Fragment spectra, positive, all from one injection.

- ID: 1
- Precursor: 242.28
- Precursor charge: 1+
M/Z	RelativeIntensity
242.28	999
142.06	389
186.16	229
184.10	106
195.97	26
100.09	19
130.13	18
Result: Ion formula probably C16H36N+. It comes off at 24.7 min.

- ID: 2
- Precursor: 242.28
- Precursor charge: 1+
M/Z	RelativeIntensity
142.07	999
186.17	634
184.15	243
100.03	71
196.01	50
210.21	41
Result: Ion formula probably C16H36N+. It comes off at 24.6 min.

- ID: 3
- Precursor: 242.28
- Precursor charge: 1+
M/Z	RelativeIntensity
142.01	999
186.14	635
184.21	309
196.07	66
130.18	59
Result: Ion formula probably C16H36N+. It comes off at 25.4 min.

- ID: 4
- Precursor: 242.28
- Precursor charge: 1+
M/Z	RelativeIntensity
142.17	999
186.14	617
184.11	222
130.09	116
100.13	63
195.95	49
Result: Ion formula probably C16H36N+. It comes off at 25.2 min.

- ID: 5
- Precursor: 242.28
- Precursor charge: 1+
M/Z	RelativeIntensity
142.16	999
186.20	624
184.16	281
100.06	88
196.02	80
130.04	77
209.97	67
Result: Ion formula probably C16H36N+. It comes off at 24.5 min.

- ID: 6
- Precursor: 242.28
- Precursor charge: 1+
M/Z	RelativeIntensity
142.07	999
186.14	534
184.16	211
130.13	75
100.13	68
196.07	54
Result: Ion formula probably C16H36N+. It comes off at 26.2 min.

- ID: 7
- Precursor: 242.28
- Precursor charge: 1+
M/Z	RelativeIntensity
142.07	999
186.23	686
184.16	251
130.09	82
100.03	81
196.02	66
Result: Ion formula probably C16H36N+. This scan alone may not settle the call. It comes off at 25.5 min.

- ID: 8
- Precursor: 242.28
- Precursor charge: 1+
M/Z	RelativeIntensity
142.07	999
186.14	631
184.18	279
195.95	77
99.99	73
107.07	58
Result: Ion formula probably C16H36N+. It comes off at 26.0 min.

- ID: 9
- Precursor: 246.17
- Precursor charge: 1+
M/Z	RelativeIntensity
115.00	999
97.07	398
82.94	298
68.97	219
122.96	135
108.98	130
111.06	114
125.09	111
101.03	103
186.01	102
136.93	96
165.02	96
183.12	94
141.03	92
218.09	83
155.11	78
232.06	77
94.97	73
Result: Ion formula probably C12H24NO4+. It comes off at 25.8 min.

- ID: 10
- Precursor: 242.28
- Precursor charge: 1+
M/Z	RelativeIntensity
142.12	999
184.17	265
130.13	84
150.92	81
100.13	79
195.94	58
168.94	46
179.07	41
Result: Ion formula probably C16H36N+. It comes off at 24.3 min.

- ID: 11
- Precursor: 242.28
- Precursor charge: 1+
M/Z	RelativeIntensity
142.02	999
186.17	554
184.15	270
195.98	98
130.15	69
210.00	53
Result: Ion formula probably C16H36N+. This scan alone may not settle the call. It comes off at 26.3 min.

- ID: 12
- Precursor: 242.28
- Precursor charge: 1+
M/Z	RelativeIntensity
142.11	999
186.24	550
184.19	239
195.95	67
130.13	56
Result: Ion formula probably C16H36N+. It comes off at 24.9 min.

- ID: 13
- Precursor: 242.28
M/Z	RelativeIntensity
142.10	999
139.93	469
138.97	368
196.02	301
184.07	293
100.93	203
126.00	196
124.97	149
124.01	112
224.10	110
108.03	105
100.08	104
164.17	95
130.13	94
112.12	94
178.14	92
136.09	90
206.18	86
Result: Ion formula probably C16H36N+. It comes off at 26.7 min.

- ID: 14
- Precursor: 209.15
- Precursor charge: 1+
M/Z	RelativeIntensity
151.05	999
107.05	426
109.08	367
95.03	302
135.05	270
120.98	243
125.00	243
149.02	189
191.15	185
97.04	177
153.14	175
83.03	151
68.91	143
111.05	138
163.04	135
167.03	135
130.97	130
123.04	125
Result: Ion formula probably C13H21O2+. It comes off at 25.8 min.

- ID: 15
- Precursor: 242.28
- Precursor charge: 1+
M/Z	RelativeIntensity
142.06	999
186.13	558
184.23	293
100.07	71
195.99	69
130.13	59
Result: Ion formula probably C16H36N+. It comes off at 25.8 min.

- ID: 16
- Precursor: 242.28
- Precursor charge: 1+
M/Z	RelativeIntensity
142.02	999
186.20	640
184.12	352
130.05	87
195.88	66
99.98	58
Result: Ion formula probably C16H36N+. It comes off at 25.0 min.

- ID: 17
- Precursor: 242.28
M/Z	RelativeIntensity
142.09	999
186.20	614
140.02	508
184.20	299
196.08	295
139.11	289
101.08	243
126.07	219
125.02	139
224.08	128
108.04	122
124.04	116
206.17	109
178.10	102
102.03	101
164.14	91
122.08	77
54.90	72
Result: Ion formula probably C16H36N+. It comes off at 26.6 min.

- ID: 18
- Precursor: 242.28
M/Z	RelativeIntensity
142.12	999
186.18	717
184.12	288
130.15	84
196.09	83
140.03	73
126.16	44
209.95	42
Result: Ion formula probably C16H36N+. It comes off at 26.9 min.

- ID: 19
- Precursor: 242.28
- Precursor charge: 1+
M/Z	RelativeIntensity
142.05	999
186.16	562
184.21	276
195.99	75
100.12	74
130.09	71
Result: Ion formula probably C16H36N+. It comes off at 27.1 min.

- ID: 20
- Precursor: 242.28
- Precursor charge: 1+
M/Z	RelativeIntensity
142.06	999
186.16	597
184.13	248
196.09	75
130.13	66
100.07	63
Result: Ion formula probably C16H36N+. It comes off at 27.3 min.

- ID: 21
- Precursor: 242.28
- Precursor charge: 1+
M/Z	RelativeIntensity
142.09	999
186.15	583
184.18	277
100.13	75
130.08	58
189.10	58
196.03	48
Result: Ion formula probably C16H36N+. It comes off at 25.7 min.

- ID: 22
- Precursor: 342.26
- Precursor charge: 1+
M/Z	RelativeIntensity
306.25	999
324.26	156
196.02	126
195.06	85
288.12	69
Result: Ion formula probably C19H36NO4+. It comes off at 27.3 min.

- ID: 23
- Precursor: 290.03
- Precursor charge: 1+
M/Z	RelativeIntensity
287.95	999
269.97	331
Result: Reads as inorganic or metal-containing ion. It comes off at 27.2 min.

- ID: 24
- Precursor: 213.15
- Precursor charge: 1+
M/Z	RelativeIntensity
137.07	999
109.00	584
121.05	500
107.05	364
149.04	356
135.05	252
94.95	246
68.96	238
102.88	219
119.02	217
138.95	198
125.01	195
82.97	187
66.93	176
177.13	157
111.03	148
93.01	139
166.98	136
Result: Ion formula probably C12H21O3+. It comes off at 24.6 min.

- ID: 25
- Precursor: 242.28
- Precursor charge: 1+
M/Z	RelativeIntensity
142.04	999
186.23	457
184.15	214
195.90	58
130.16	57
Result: Ion formula probably C16H36N+. It comes off at 26.1 min.

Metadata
Source given for the study: grassland soil
Acquired on: Orbitrap Fusion
Preparation in this study: Soil extracted with water; analysed by LC-MS on an Orbitrap Fusion.
Study design: Water extract of grassland soil from a prairie biological station was analysed by LC-MS as a tutorial dataset.
Run details: material: soil; extract: water; method: Orbitrap Fusion; setting: prairie grassland
Study: Konza Prairie soil LCMS analysis
Keywords: soil, metals, grassland
